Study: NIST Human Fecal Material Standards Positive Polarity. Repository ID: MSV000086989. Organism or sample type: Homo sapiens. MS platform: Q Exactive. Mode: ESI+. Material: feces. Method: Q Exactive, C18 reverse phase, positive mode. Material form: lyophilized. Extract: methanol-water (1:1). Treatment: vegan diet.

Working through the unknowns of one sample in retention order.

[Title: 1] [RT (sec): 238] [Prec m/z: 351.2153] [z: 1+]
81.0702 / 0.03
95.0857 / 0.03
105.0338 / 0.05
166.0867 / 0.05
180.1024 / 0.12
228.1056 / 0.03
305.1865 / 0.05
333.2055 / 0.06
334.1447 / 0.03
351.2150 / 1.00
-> Mass differences fit H2O to 333.2055. Low-mass fragments fit 95.0857 C7H11+, 81.0702 C6H9+.

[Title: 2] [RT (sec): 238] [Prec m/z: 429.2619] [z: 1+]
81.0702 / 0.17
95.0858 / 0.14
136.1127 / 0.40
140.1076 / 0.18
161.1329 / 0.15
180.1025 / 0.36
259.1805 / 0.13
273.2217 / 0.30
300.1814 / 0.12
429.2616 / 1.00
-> Best ion formula, uncertain: C24H38NaO5+. This scan alone may not settle the call.

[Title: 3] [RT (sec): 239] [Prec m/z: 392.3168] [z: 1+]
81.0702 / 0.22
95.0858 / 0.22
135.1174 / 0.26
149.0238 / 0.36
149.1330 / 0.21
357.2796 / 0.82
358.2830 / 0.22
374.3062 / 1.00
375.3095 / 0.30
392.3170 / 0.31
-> Tentatively CC(CCC(=O)O)C1CCC2C3C(O)CC4CC(N)CCC4(C)C3CCC12C or a related isomer (C24H41NO3, [M+H]+). Class: Steroids and steroid derivatives.
Peaks:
  81.0702 C6H9+
  95.0858 C7H11+
  135.1174 C10H15+
  149.0238 C8H5O3+
  149.1330 C11H17+
  357.2796 C24H37O2+ loss of H2O + NH3
  374.3062 C24H40NO2+ loss of H2O
  392.3170 precursor
Chance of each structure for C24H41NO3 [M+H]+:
  CC(CCC(=O)O)C1CCC2C3C(O)CC4CC(N)CCC4(C)C3CCC12C: 0.12
  CC(CCC(=O)O)C1CCC2C3CCC4CC(N)CCC4(C)C3CC(O)C12C: 0.08
  something else: 0.80

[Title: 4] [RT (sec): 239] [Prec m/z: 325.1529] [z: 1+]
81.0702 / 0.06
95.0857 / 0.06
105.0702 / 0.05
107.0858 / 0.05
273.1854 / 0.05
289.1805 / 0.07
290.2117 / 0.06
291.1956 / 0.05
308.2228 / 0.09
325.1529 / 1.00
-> C17H22N2NaO3+; most likely C17H22N2O3 as [M+Na]+. No structure assigned. This ion alone may not settle the call.
Peaks:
  81.0702 C6H9+
  95.0857 C7H11+
  105.0702 C8H9+
  107.0858 C8H11+
  325.1529 precursor

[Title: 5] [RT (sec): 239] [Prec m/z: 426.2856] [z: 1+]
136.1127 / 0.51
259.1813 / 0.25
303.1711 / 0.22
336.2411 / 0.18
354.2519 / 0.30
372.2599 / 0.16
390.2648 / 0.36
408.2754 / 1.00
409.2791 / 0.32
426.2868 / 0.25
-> C23H40NO6+; most likely C23H39NO6 as [M+H]+. No structure assigned.
Peaks:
  136.1127 C9H14N+
  390.2648 C23H36NO4+ loss of 2 H2O
  408.2754 C23H38NO5+ loss of H2O
  426.2868 precursor

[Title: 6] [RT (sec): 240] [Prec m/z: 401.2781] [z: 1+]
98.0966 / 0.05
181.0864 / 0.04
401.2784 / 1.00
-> Best ion formula, uncertain: C22H38N2NaO3+. This scan alone may not settle the call.
Peaks:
  98.0966 C6H12N+
  181.0864 C10H13O3+
  401.2784 precursor
Chance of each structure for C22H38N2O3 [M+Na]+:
  CC(=O)NC1CCC2(C)CCC(C(C)C(=O)NC3CCCC3)C(O)C2C1C: 0.22
  CC(C)NC(=O)C(C)C1CCC2(C)CCC(NC(=O)C3CC3)C(C)C2C1O: 0.10
  CC(=O)NC1CCC2(C)CCC(C(C)C(=O)N3CCCCC3)C(O)C2C1C: 0.09
  something else: 0.59

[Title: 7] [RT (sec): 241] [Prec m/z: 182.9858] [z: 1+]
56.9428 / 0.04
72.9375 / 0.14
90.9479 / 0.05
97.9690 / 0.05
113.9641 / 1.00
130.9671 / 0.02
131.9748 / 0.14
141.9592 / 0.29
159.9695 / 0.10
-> Reads as inorganic or metal-containing ion.

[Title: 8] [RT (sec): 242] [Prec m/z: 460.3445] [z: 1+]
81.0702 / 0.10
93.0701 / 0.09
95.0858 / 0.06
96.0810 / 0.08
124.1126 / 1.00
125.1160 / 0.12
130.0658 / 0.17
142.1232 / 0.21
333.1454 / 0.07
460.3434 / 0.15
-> Candidate ion formulas, none certain: C28H46NO4+ (86% of fragment height). Low-mass fragments fit 142.1232 C8H16NO+, 130.0658 C9H8N+, 124.1126 C8H14N+, 96.0810 C6H10N+, 95.0858 C7H11+, 93.0701 C7H9+, 81.0702 C6H9+.

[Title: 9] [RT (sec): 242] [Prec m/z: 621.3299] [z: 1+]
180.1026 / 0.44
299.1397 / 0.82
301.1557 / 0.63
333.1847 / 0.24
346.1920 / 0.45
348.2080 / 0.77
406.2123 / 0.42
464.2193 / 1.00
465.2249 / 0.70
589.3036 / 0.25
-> C34H45N4O7+; most likely C34H44N4O7 as [M+H]+. No structure assigned.
Peaks:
  180.1026 C10H14NO2+
  299.1397 C17H19N2O3+
  301.1557 C17H21N2O3+
  333.1847 C21H23N3O+•
  346.1920 C22H24N3O+
  348.2080 C22H26N3O+
  406.2123 C21H30N2O6+•
  464.2193 C26H30N3O5+ loss of C8H15NO2
  589.3036 C33H41N4O6+ loss of CH4O

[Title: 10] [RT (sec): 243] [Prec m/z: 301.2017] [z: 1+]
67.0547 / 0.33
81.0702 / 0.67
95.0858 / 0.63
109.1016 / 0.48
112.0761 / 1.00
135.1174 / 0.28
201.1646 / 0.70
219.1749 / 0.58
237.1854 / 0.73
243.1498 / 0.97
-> Mass differences fit CH2O2 + H2O to 237.1854. Low-mass fragments fit 135.1174 C10H15+, 112.0761 C6H10NO+, 109.1016 C8H13+, 95.0858 C7H11+, 81.0702 C6H9+, 67.0547 C5H7+.

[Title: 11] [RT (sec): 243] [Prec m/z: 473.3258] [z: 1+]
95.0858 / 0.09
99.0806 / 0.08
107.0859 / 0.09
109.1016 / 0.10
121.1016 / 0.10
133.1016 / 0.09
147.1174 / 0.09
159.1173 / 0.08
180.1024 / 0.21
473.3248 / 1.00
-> C27H46NaO5+; most likely C27H46O5 as [M+Na]+. No structure assigned. This scan alone may not settle the call.
Peaks:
  95.0858 C7H11+
  99.0806 C6H11O+
  107.0859 C8H11+
  109.1016 C8H13+
  121.1016 C9H13+
  133.1016 C10H13+
  147.1174 C11H15+
  159.1173 C12H15+
  473.3248 precursor

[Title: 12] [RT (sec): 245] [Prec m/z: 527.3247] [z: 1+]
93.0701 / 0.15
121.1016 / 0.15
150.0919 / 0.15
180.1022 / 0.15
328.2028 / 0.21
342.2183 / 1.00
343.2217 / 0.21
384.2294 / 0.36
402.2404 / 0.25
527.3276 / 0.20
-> Low-mass fragments fit 150.0919 C9H12NO+, 121.1016 C9H13+, 93.0701 C7H9+.

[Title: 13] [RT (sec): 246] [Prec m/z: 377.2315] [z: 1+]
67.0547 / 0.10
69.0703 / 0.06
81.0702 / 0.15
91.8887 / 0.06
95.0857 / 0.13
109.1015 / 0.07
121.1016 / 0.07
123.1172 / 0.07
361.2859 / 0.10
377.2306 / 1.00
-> Low-mass fragments fit 123.1172 C9H15+, 121.1016 C9H13+, 109.1015 C8H13+, 95.0857 C7H11+, 81.0702 C6H9+, 69.0703 C5H9+, 67.0547 C5H7+.

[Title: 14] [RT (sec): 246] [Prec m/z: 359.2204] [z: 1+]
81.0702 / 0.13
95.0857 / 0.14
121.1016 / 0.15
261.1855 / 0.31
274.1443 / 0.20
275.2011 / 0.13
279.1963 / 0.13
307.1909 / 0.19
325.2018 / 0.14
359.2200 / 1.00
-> C20H32NaO4+; most likely C20H32O4 as [M+Na]+. No structure assigned.
Peaks:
  81.0702 C6H9+
  95.0857 C7H11+
  121.1016 C9H13+
  261.1855 C17H25O2+ loss of C3H7NaO2
  275.2011 C18H27O2+ loss of C2H5NaO2
  279.1963 C17H27O3+ loss of C3H5NaO
  307.1909 C18H27O4+ loss of C2H5Na
  359.2200 precursor

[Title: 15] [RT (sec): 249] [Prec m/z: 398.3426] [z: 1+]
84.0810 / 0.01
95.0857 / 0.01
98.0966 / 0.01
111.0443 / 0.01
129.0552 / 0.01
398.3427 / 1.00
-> Tentatively Solanidine, CC1CCC2C(C)C3C(CC4C5CC=C6CC(O)CCC6(C)C5CCC43C)N2C1 or a related isomer (C27H43NO, [M+H]+).
Peaks:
  84.0810 C5H10N+
  95.0857 C7H11+
  98.0966 C6H12N+
  398.3427 precursor
Chance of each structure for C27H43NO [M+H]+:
  Solanidine, CC1CCC2C(C)C3C(CC4C5CC=C6CC(O)CCC6(C)C5CCC43C)N2C1: 0.41
  CC1=C2CC3C(CCC4CCCCC43C)C2CCC2(C1)CC1NCC(C)CC1O2: 0.17
  CC1=C2CC3C(CCC4CCCCC43C)C2CCC12OC1CC(C)CNC1C2C: 0.09
  CC1CCC2C(C)C3C(CC4C5CCC6=CC(O)CCC6(C)C5CCC43C)N2C1: 0.04
  something else: 0.29

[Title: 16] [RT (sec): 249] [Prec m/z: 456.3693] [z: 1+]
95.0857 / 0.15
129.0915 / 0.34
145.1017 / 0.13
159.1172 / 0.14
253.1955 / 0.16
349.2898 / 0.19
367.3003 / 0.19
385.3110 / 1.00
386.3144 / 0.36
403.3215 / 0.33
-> Tentatively CC(O)C(O)CCC(C)C1CCC2C3C(O)CC4CC(O)CCC4(C)C3CC(O)C12C or a related isomer (C26H46O5, [M+NH4]+). Class: Steroids and steroid derivatives.
Peaks:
  95.0857 C7H11+
  129.0915 C7H13O2+
  145.1017 C11H13+
  159.1172 C12H15+
  367.3003 C26H39O+ loss of H11NO4
  385.3110 C26H41O2+ loss of H9NO3
  403.3215 C26H43O3+ loss of 2 H2O + NH3
Chance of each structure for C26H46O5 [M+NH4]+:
  CC(O)C(O)CCC(C)C1CCC2C3C(O)CC4CC(O)CCC4(C)C3CC(O)C12C: 0.22
  CC(CCC(O)CCO)C1CCC2C3C(O)CC4CC(O)CCC4(C)C3CC(O)C12C: 0.13
  something else: 0.65

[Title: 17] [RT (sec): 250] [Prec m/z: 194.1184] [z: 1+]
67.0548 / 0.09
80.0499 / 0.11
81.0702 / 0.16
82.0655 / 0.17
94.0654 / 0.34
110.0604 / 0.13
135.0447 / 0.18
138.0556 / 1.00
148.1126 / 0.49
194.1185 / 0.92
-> C11H16NO2+; most likely C11H15NO2 as [M+H]+. No structure assigned.
Peaks:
  67.0548 C5H7+ loss of C6H9NO2
  80.0499 C5H6N+ loss of C6H10O2
  81.0702 C6H9+ loss of C5H7NO2
  82.0655 C5H8N+ loss of C6H8O2
  94.0654 C6H8N+ loss of C5H8O2
  110.0604 C6H8NO+ loss of C5H8O
  135.0447 C8H7O2+ loss of C3H9N
  138.0556 C7H8NO2+ loss of C4H8
  148.1126 C10H14N+ loss of CH2O2
  194.1185 precursor

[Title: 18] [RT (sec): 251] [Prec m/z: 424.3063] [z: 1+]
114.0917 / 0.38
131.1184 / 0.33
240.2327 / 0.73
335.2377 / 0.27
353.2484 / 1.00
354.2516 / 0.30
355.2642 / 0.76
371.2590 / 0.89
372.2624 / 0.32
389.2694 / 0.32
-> Candidate ion formulas, none certain: C24H42NO5+ (66% of fragment height). Assuming C24H42NO5+: assigned ions: 389.2694 C24H37O4+, 371.2590 C24H35O3+, 353.2484 C24H33O2+, 335.2377 C24H31O+, 240.2327 C15H30NO+. Mass differences fit H2O + NH3 to 389.2694.

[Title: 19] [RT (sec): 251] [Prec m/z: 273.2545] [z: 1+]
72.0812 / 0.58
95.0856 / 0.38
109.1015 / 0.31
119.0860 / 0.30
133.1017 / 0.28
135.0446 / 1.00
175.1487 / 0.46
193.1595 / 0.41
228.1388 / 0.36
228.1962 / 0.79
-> Best ion formula, uncertain: C15H33N2O2+. This scan alone may not settle the call.
Peaks:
  72.0812 C4H10N+
  95.0856 C7H11+ loss of C8H22N2O2
  109.1015 C8H13+ loss of C7H20N2O2
  119.0860 C9H11+ loss of C6H22N2O2
  133.1017 C10H13+ loss of C5H20N2O2
  228.1962 C13H26NO2+ loss of C2H7N

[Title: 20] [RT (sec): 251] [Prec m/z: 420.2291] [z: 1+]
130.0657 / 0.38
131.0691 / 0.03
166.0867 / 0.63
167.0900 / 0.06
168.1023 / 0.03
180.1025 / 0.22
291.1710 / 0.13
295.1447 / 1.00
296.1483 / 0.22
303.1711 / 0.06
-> Best ion formula, uncertain: C25H30N3O3+.
Peaks:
  130.0657 C9H8N+
  166.0867 C9H12NO2+
  180.1025 C10H14NO2+
  291.1710 C16H23N2O3+ loss of C9H7N
  295.1447 C18H19N2O2+ loss of C7H11NO
  303.1711 C17H23N2O3+ loss of C8H7N

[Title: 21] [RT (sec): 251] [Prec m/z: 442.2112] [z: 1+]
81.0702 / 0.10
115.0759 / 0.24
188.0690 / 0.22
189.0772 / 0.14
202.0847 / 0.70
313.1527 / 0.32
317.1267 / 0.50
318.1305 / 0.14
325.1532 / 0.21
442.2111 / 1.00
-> C25H29N3NaO3+; most likely C25H29N3O3 as [M+Na]+. No structure assigned.
Peaks:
  81.0702 C6H9+
  115.0759 C6H11O2+
  188.0690 C9H11NNaO2+
  189.0772 C9H12NNaO2+•
  202.0847 C10H13NNaO2+
  313.1527 C16H22N2NaO3+ loss of C9H7N
  317.1267 C18H18N2NaO2+ loss of C7H11NO
  325.1532 C17H22N2NaO3+ loss of C8H7N
  442.2111 precursor

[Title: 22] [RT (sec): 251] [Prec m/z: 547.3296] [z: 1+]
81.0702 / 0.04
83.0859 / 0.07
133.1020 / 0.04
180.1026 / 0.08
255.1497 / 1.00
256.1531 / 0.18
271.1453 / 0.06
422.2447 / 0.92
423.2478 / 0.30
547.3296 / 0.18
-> C32H43N4O4+; most likely C32H42N4O4 as [M+H]+. No structure assigned. Class: Tetrapyrroles and derivatives.
Peaks:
  81.0702 C6H9+
  83.0859 C6H11+
  133.1020 C10H13+
  180.1026 C10H14NO2+
  255.1497 C16H19N2O+
  271.1453 C16H19N2O2+
  422.2447 C25H32N3O3+ loss of C7H11NO
  547.3296 precursor

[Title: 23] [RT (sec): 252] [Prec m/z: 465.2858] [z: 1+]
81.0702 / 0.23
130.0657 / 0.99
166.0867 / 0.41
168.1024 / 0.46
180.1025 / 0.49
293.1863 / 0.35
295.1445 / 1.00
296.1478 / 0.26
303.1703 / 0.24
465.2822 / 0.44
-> Low-mass fragments fit 130.0657 C9H8N+, 81.0702 C6H9+.

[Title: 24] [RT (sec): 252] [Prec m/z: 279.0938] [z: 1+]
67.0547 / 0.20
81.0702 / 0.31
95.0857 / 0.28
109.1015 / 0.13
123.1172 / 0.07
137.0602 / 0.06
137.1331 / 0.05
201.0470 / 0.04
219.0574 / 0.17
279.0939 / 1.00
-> Ion formula C18H16OP+; adduct and structure open.

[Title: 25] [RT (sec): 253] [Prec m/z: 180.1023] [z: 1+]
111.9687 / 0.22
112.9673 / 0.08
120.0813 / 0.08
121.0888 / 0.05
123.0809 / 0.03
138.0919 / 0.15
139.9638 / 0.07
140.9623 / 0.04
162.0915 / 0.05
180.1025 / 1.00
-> Ion formula C10H14NO2+; adduct and structure open.

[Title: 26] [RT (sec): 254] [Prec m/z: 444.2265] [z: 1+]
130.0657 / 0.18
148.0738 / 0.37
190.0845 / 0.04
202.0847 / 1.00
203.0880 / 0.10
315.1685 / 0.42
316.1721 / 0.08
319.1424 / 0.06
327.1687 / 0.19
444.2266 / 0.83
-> Best ion formula, uncertain: C25H31N3NaO3+.
Peaks:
  130.0657 C9H8N+
  148.0738 C7H11NNaO+
  190.0845 C9H13NNaO2+
  202.0847 C10H13NNaO2+
  315.1685 C16H24N2NaO3+ loss of C9H7N
  319.1424 C18H20N2NaO2+ loss of C7H11NO
  327.1687 C17H24N2NaO3+ loss of C8H7N
  444.2266 precursor

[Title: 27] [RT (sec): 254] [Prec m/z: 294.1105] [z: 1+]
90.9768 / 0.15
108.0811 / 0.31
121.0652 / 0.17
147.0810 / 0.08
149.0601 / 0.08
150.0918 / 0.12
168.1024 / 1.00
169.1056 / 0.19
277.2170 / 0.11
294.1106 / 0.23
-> Candidate ion formulas, none certain: C11H21NO6P+ (80% of fragment height). Low-mass fragments fit 150.0918 C9H12NO+, 121.0652 C8H9O+, 108.0811 C7H10N+.

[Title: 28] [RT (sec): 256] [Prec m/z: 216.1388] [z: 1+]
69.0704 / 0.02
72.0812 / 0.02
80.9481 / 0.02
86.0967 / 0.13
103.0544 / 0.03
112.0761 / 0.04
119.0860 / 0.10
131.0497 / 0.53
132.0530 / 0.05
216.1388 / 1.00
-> Tentatively N-Cinnamoylpiperidine, O=C(C=Cc1ccccc1)N1CCCCC1 (C14H17NO, [M+H]+). Class: Cinnamic acids and derivatives.
Peaks:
  72.0812 C4H10N+ loss of C10H8O
  86.0967 C5H12N+ loss of C9H6O
  103.0544 C8H7+ loss of C6H11NO
  112.0761 C6H10NO+ loss of C8H8
  119.0860 C9H11+ loss of C5H7NO
  131.0497 C9H7O+ loss of C5H11N
  216.1388 precursor
Chance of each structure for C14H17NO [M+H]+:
  N-Cinnamoylpiperidine, O=C(C=Cc1ccccc1)N1CCCCC1: 0.68
  something else: 0.32

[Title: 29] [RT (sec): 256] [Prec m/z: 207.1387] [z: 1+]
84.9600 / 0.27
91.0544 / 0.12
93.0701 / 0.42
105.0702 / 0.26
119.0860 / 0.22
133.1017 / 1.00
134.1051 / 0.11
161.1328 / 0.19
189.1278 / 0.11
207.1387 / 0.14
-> Ion formula C13H19O2+; adduct and structure open. This scan alone may not settle the call.
Peaks:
  91.0544 C7H7+ loss of C6H12O2
  93.0701 C7H9+ loss of C6H10O2
  105.0702 C8H9+ loss of C5H10O2
  119.0860 C9H11+ loss of C4H8O2
  133.1017 C10H13+ loss of C3H6O2
  161.1328 C12H17+ loss of CH2O2
  189.1278 C13H17O+ loss of H2O
  207.1387 precursor

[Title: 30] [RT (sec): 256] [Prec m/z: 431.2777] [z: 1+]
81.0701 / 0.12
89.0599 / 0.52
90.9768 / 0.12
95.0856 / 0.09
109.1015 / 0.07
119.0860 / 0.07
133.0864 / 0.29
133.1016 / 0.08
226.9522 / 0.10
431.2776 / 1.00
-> C24H40NaO5+; most likely C24H40O5 as [M+Na]+. No structure assigned.
Peaks:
  81.0701 C6H9+
  95.0856 C7H11+
  109.1015 C8H13+
  119.0860 C9H11+
  133.1016 C10H13+
  431.2776 precursor
Chance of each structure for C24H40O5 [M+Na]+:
  Muricholic acid, CC(CCC(=O)O)C1CCC2C3C(O)C(O)C4CC(O)CCC4(C)C3CCC12C: 0.08
  something else: 0.92

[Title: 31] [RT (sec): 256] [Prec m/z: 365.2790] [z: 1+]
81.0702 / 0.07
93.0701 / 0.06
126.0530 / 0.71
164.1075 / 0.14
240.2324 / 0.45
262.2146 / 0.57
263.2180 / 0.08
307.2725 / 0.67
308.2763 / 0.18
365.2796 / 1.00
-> [M+Na]+ of C19H38N2O3; probably Lauramidopropyl betaine, CCCCCCCCCCCC(=O)NCCC[N+](C)(C)CC(=O)[O-] or a near isomer. Class: Carboxylic acids and derivatives.
Peaks:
  81.0702 C6H9+
  93.0701 C7H9+
  126.0530 C4H9NNaO2+
  164.1075 C10H14NO+
  240.2324 C15H30NO+ loss of C4H8NNaO2
  262.2146 C15H29NNaO+ loss of C4H9NO2
  307.2725 C17H36N2NaO+ loss of C2H2O2
  365.2796 precursor
Chance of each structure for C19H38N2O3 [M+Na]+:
  Lauramidopropyl betaine, CCCCCCCCCCCC(=O)NCCC[N+](C)(C)CC(=O)[O-]: 0.89
  something else: 0.11

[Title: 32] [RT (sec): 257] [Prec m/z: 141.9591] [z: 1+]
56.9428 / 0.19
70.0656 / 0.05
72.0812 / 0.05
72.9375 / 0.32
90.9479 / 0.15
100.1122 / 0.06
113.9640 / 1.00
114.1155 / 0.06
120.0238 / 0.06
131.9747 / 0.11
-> Reads as inorganic or metal-containing ion.

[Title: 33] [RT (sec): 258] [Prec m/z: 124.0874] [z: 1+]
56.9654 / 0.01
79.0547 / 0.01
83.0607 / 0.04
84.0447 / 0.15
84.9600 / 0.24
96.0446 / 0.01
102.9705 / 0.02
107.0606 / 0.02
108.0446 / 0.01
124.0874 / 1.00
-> Best ion formula, uncertain: C6H10N3+. The call may need more than this one scan.

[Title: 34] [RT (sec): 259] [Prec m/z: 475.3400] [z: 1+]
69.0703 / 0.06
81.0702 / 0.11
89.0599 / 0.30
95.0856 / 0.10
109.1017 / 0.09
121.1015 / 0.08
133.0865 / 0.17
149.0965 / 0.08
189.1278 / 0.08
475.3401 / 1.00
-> C27H48NaO5+; most likely C27H48O5 as [M+Na]+. No structure assigned.
Peaks:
  69.0703 C5H9+
  81.0702 C6H9+
  95.0856 C7H11+
  109.1017 C8H13+
  121.1015 C9H13+
  149.0965 C10H13O+
  189.1278 C13H17O+
  475.3401 precursor
